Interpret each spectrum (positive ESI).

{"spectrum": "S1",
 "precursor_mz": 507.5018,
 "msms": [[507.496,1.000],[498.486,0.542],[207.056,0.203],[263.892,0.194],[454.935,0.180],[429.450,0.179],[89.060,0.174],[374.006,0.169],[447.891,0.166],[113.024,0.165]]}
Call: Unassigned. RT = 4.8 min

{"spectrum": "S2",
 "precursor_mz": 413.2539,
 "msms": [[119.086,1.000,"C9H11+"],[413.250,0.335,"C22H37O7+ precursor"],[135.082,0.291,"C9H11O+"],[401.457,0.090],[368.878,0.078],[411.738,0.074],[249.184,0.073,"C16H25O2+"],[281.134,0.069],[136.084,0.067],[395.333,0.061]]}
Call: Tentative composition C22H37O7+. RT = 5.2 min

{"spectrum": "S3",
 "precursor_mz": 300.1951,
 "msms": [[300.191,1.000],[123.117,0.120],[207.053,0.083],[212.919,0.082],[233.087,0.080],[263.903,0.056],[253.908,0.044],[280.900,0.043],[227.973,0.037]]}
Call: Composition C17H27NNaO2+; not identified further. Another ion of the same compound would help confirm this. RT = 7.2 min

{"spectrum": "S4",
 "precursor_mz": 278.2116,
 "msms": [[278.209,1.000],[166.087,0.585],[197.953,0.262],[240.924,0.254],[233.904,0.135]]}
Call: Tentatively 2-Ethylhexyl 4-(dimethylamino)benzoate, CCCCC(CC)COC(=O)c1ccc(N(C)C)cc1 or a related isomer (C17H27NO2, [M+H]+). RT = 8.5 min

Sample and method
Sample origin: Homo sapiens
Acquired on: maXis
Sample: method: C18 reverse phase, ESI positive, maXis; extract: ethanol-water 1:1; material: facial skin swab; clinical group: healthy
Study: Shiseido skin samples
